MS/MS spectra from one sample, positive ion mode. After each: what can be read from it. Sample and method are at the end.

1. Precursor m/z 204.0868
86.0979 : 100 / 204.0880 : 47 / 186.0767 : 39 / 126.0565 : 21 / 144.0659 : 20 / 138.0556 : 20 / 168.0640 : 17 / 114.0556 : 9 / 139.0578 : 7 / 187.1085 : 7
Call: The ion is C8H14NO5+. A better scan would help confirm this. Retention time: 0.7 min.

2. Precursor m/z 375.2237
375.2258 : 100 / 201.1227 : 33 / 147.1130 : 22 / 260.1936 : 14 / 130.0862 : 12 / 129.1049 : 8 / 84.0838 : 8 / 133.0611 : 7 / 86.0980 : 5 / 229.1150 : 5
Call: Ion formula probably C16H31N4O6+. A better scan would help confirm this. Retention time: 0.6 min.

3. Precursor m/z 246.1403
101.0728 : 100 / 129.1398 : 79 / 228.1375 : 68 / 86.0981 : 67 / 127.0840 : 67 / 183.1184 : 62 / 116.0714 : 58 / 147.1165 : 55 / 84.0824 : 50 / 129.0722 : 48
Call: By mass alone: 129.1398 C7H17N2+. Formula: undetermined. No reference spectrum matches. Retention time: 0.8 min.

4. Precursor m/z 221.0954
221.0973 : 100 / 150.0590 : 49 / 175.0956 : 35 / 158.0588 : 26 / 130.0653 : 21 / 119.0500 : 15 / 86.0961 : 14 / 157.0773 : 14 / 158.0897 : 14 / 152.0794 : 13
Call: Ion formula probably C8H17N2O3S+. Retention time: 0.7 min.

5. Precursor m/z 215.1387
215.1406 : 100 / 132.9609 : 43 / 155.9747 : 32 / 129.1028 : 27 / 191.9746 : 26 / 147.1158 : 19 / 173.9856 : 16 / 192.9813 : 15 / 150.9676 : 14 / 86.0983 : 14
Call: Ion formula probably C10H19N2O3+. A better scan would help confirm this. Some main peaks are unassigned, so the spectrum may be mixed. Retention time: 0.7 min.

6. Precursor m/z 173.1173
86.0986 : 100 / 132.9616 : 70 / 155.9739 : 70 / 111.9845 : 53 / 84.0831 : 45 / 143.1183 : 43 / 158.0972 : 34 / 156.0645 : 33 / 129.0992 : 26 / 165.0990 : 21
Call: Ion formula probably C9H17O3+. Possibly formed in the source. Some main peaks are unassigned, so the spectrum may be mixed. Retention time: 0.8 min.

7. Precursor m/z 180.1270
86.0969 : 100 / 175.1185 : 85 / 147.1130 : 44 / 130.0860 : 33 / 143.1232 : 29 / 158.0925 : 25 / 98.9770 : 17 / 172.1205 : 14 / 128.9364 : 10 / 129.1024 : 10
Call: By mass alone: 86.0969 C5H12N+. Formula: undetermined. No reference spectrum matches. Retention time: 0.7 min.

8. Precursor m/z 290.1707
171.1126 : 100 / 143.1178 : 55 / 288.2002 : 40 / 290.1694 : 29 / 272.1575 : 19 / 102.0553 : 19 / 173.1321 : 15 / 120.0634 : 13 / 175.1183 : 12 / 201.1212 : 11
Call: Ion C12H24N3O5+, likely [M+H]+ of C12H23N3O5; structure open. Retention time: 0.7 min.
Fragment ions: 102.0553 C4H8NO2+ (loss of C8H16N2O3) | 143.1178 C7H15N2O+ (loss of C5H9NO4) | 171.1126 C8H15N2O2+ (loss of C4H9NO3) | 290.1694 precursor
Possible structures for C12H23N3O5 [M+H]+ (probability): Ala-Val-Thr, CC(N)C(=O)NC(C(=O)NC(C(=O)O)C(C)O)C(C)C, p=0.14 | Gly-Ile-Thr, CCC(C)C(NC(=O)CN)C(=O)NC(C(=O)O)C(C)O, p=0.08 | Gly-Leu-Thr, CC(C)CC(NC(=O)CN)C(=O)NC(C(=O)O)C(C)O, p=0.08 | none of these, p=0.70

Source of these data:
Organism or sample type: Mus musculus
Acquired on: maXis
Preparation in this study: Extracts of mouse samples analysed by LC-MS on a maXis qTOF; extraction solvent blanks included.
Sample metadata: genotype: wild type; model: MUP-uPA
Title: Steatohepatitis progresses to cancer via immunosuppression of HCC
Keywords: HCC, NAFLD, NASH
